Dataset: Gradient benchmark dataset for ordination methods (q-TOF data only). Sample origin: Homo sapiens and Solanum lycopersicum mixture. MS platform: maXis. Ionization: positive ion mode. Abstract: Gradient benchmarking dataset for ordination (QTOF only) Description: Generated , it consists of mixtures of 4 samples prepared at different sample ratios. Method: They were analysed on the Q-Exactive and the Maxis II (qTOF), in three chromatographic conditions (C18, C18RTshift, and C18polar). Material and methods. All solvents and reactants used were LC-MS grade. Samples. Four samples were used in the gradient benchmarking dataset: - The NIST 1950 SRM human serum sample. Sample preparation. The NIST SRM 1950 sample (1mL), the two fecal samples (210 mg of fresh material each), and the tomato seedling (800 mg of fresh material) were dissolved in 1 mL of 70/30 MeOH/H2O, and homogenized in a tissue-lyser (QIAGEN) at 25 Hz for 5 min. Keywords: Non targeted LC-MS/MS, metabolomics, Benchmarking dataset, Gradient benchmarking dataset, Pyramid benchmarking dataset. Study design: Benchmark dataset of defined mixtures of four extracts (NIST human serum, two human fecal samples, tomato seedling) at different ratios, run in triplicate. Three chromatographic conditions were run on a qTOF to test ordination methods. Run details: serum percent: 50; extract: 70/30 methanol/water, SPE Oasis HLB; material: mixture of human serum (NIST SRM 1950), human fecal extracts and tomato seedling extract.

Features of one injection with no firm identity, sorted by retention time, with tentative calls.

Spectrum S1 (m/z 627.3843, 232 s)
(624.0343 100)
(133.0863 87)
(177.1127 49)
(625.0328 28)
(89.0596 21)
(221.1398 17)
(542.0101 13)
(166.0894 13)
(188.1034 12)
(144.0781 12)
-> Small ions: 133.0863 C6H13O3+, 89.0596 C4H9O2+. No formula scored well. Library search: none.

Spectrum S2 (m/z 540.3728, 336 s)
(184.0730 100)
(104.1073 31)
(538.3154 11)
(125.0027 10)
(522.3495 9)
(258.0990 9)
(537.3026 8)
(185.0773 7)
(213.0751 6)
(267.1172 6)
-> Ion formula C26H55NO8P+; adduct and structure open. This scan alone may not settle the call.
Annotated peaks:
- m/z 213.0751 C10H13O5+
- m/z 184.0730 C5H15NO4P+
- m/z 104.1073 C5H14NO+

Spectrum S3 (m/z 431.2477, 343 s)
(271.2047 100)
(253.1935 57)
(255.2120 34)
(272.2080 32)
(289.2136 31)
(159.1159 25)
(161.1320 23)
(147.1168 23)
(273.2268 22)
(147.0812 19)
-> Losses from the precursor: C6H8O6 to 255.2120. Small ions: 147.1168 C11H15+. No formula scored well. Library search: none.

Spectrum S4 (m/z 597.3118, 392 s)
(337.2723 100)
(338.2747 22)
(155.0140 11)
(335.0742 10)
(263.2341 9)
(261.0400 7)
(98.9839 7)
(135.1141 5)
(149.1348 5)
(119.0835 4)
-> Ion formula C27H50O12P+; adduct and structure open.

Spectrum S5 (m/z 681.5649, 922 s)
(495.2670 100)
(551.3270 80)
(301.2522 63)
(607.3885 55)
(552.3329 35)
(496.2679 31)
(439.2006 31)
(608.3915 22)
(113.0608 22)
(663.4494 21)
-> No formula scored well. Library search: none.

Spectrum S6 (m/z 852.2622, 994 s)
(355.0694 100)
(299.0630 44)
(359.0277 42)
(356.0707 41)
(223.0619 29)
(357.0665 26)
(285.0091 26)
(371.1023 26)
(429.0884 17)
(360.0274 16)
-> Reads as siloxane background ion.
